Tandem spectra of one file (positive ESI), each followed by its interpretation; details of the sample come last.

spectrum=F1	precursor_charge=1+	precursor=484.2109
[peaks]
(337.1746,100) <C17H25N2O5+>
(420.2113,88) <C21H30N3O6+>
(255.1117,71) <C15H15N2O2+>
(181.0965,57) <C9H13N2O2+>
(357.1431,44) <C19H21N2O5+>
(201.1226,40) <C9H17N2O3+>
(217.0998,40)
(245.0945,34)
(402.2004,33) <C21H28N3O5+>
(466.1990,33) <C22H32N3O6S+>
(120.0803,31) <C8H10N+>
(227.1166,26) <C14H15N2O+>
(240.1218,25) <C12H18NO4+>
(371.1913,23) <C18H29NO7+•>
ID: Ion C22H34N3O7S+, likely [M+H]+ of C22H33N3O7S; structure open. Class: Carboxylic acids and derivatives. Observed at 174 s.

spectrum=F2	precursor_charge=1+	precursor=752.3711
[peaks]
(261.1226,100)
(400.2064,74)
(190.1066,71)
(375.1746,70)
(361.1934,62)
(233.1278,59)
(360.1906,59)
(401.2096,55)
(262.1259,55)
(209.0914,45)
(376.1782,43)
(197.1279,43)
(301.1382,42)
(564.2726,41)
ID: No formula scored well. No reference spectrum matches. Observed at 184 s.

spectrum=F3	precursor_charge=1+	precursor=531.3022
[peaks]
(319.1487,100) <C13H23N2O7+>
(197.1276,51) <C10H17N2O2+>
(169.1329,37) <C9H17N2O+>
(236.1118,31) <C9H18NO6+>
(222.0964,29) <C8H16NO6+>
(70.0646,27) <C4H8N+>
(301.1377,13) <C13H21N2O6+>
(185.1643,13) <C10H21N2O+>
(86.0958,10) <C5H12N+>
(432.2304,9)
(317.1710,9)
(333.1647,8) <C14H25N2O7+>
(335.1783,8)
(296.1960,8) <C15H26N3O3+>
ID: Ion C24H43N4O9+, likely [M+H]+ of C24H42N4O9; structure open. Observed at 174 s.

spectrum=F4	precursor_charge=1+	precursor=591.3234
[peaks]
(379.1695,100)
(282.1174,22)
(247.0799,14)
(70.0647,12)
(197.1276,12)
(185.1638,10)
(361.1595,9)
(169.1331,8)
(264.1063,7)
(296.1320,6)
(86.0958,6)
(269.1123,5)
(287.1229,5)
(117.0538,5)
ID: Formula candidates: C26H47N4O11+, score 0.58. The first would be C26H46N4O11 as [M+H]+. Assuming C26H47N4O11+: fragment formulas: 379.1695 C15H27N2O9+, 361.1595 C15H25N2O8+, 296.1320 C11H22NO8+, 287.1229 C12H19N2O6+, 282.1174 C10H20NO8+, 269.1123 C12H17N2O5+, 264.1063 C10H18NO7+, 247.0799 C10H15O7+, 197.1276 C10H17N2O2+, 185.1638 C10H21N2O+, 169.1331 C9H17N2O+, 117.0538 C5H9O3+, 86.0958 C5H12N+, 70.0647 C4H8N+. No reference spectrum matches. Observed at 145 s.

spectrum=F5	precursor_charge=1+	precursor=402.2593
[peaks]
(183.1485,100) <C10H19N2O+>
(303.1902,69) <C14H27N2O5+>
(304.1935,57)
(184.1520,50)
(211.1429,35) <C11H19N2O2+>
(70.0647,35) <C4H8N+>
(212.1464,22)
(169.1326,15) <C9H17N2O+>
(197.1285,14) <C10H17N2O2+>
(286.1824,10)
(86.0960,9) <C5H12N+>
(192.1224,9) <C8H18NO4+>
(170.1357,7)
(198.1313,7)
ID: Tentative composition C19H36N3O6+. Observed at 176 s.

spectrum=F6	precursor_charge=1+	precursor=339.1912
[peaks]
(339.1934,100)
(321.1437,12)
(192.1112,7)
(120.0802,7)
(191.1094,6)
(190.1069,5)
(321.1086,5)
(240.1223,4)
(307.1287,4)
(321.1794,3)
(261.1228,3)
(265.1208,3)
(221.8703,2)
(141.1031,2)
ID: Losses from the precursor: H2O to 321.1794. By mass alone: 120.0802 C8H10N+. No formula scored well. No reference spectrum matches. Observed at 172 s.

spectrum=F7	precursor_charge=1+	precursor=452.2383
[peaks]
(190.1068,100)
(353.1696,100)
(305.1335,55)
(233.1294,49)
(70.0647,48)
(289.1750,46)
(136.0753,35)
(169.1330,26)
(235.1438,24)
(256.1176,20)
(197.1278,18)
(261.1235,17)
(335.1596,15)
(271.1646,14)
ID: By mass alone: 169.1330 C9H17N2O+, 136.0753 C8H10NO+, 70.0647 C4H8N+. No formula scored well. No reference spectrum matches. Observed at 159 s.

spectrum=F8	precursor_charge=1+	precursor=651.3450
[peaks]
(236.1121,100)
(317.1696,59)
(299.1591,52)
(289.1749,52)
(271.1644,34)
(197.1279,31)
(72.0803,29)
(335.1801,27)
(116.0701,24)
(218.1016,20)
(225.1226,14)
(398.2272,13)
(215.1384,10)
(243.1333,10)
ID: By mass alone: 116.0701 C5H10NO2+, 72.0803 C4H10N+. Formula candidates: C28H51N4O13+, score 0.12. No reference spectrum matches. Observed at 187 s.

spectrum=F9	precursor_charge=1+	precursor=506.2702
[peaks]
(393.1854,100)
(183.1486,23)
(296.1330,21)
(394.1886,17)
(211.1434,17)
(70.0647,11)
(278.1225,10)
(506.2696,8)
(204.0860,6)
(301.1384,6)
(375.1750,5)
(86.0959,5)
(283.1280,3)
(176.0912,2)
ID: Formula candidates: C22H40N3O10+, score 0.81. The first would be C22H39N3O10 as [M+H]+. Assuming C22H40N3O10+: fragment formulas: 393.1854 C16H29N2O9+, 375.1750 C16H27N2O8+, 301.1384 C13H21N2O6+, 296.1330 C11H22NO8+, 278.1225 C11H20NO7+, 211.1434 C11H19N2O2+, 204.0860 C8H14NO5+, 183.1486 C10H19N2O+, 86.0959 C5H12N+, 70.0647 C4H8N+. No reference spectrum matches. Observed at 142 s.

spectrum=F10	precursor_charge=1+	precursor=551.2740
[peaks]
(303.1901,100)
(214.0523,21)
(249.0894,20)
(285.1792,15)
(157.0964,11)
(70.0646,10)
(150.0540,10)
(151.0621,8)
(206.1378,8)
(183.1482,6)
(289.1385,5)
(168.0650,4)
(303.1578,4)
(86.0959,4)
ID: By mass alone: 157.0964 C7H13N2O2+, 150.0540 C8H8NO2+, 70.0646 C4H8N+. No formula scored well. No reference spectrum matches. Observed at 158 s.

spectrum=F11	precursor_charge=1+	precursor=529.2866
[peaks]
(197.1279,100) <C10H17N2O2+>
(315.1541,83) <C14H23N2O6+>
(333.1646,58) <C14H25N2O7+>
(169.1330,53) <C9H17N2O+>
(340.1856,44) <C16H26N3O5+>
(190.1068,28) <C8H16NO4+>
(70.0647,17) <C4H8N+>
(116.0701,13) <C5H10NO2+>
(236.1121,10) <C9H18NO6+>
(287.1593,7) <C13H23N2O5+>
(209.0914,7) <C10H13N2O3+>
(322.1743,5) <C16H24N3O4+>
(301.1378,5) <C13H21N2O6+>
(303.1905,5) <C14H27N2O5+>
ID: Tentative composition C24H41N4O9+. Observed at 173 s.

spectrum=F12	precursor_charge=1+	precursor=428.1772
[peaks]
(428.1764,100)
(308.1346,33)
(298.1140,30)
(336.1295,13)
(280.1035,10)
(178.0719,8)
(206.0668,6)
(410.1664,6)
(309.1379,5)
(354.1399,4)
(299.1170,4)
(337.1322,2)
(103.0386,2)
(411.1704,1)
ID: No formula scored well. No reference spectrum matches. Observed at 148 s.

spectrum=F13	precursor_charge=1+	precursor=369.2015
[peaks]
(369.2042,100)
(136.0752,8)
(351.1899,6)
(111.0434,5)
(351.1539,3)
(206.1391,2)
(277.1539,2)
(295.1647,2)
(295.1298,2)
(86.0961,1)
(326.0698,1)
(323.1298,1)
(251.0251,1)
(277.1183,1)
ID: Losses from the precursor: H2O to 351.1899. Formula candidates: C18H29N2O6+, score 0.78. The first would be C18H28N2O6 as [M+H]+. Assuming C18H29N2O6+: fragment formulas: 351.1899 C18H27N2O5+, 295.1647 C15H23N2O4+, 277.1539 C15H21N2O3+, 136.0752 C8H10NO+, 111.0434 C6H7O2+, 86.0961 C5H12N+. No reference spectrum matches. Observed at 169 s.

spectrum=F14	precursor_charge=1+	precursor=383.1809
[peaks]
(236.1122,100) <C9H18NO6+>
(383.1800,96) <precursor>
(187.1072,88) <C8H15N2O3+>
(120.0803,73) <C8H10N+>
(169.1330,45) <C9H17N2O+>
(116.0701,44) <C5H10NO2+>
(263.1384,32) <C14H19N2O3+>
(365.1704,28)
(365.1382,28)
(130.0858,20) <C6H12NO2+>
(218.1016,20) <C9H16NO5+>
(291.1327,18) <C15H19N2O4+>
(70.0647,17) <C4H8N+>
(259.1081,17)
ID: Ion C18H27N2O7+, likely [M+H]+ of C18H26N2O7; structure open. Class: Carboxylic acids and derivatives. Observed at 164 s.

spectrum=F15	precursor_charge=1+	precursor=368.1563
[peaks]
(368.1546,100) <precursor>
(238.0927,32) <C9H12N5O3+>
(336.1289,6) <C14H18N5O5+>
(178.0716,4) <C7H8N5O+>
(308.1338,3) <C13H18N5O4+>
(206.0664,3) <C8H8N5O2+>
(252.1073,2) <C10H14N5O3+>
(276.1086,2) <C12H14N5O3+>
(103.0378,1)
(129.1015,1)
ID: Tentative composition C15H22N5O6+. Observed at 154 s.

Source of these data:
Source given for the study: environmental samples
Instrument: LTQ Orbitrap Elite
Extract: PPL solid-phase extraction
Material: seawater or river water
Method: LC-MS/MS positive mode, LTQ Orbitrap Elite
Setting: surf zone
Latitude and longitude as deposited: 32.58 N, 117.13 W
Site: Imperial Beach
Dataset: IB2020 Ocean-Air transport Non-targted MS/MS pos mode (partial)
